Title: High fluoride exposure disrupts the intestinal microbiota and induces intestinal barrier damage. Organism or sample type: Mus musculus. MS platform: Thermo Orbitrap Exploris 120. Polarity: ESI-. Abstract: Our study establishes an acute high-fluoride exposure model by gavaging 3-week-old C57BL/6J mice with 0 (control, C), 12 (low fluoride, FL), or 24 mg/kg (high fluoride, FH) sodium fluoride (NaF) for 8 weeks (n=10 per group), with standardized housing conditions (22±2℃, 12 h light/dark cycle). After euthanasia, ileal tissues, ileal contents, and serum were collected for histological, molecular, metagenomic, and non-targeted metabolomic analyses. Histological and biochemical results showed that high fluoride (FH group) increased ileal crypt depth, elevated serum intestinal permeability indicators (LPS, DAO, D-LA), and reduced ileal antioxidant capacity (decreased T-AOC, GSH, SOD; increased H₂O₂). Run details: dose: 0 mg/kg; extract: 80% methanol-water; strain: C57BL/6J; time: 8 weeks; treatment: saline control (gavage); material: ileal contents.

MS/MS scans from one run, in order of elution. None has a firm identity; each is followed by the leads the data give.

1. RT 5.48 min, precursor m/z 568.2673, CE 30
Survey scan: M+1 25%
up to 10%: 78.959, 113.025, 164.836, 171.006 [C3H8O6P-], 391.285, 481.235 [C25H38O7P- (C3H5NO2 lost)], 508.338
10 to 50%: 283.264 [C18H35O2-]
over 50%: 152.995 [C3H6O5P-]
Interpretation: A weak lead: LPS 22:6, C28H44NO9P, [M-H]-. Estimated probability 0.53.

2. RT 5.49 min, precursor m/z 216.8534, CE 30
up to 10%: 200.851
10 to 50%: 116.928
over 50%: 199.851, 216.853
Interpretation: Reads as inorganic or metal-containing ion. Estimated probability 0.80.

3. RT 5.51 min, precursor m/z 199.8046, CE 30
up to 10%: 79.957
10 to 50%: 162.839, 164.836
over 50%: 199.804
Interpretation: Reads as inorganic or metal-containing ion. This scan alone may not settle the call. Estimated probability 0.78.

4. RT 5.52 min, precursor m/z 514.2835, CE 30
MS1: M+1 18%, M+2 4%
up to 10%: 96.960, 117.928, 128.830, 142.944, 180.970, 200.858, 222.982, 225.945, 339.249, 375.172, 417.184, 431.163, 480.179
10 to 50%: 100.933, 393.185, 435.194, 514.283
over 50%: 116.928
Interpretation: Ion formula probably C26H44NO7S-. May be an in-source fragment. Some main peaks are unassigned, so the spectrum may be mixed.

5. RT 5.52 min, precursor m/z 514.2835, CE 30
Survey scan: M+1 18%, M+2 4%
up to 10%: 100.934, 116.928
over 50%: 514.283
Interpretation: Ion formula probably C26H44NO7S-. May be an in-source fragment.

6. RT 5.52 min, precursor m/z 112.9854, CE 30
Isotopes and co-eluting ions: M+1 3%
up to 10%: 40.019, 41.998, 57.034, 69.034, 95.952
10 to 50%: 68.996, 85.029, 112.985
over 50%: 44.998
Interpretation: The ion is C2F3O2-. Some main peaks are unassigned, so the spectrum may be mixed.

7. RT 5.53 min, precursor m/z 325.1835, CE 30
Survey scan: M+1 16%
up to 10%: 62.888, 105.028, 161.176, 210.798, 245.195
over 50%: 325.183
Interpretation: Ion formula probably C18H29O3S-. This scan alone may not settle the call.

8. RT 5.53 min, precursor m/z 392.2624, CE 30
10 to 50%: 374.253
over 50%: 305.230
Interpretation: The ion is C22H35N2O4-. What was isolated is the M+1 isotope of that ion. The spectrum may be mixed.
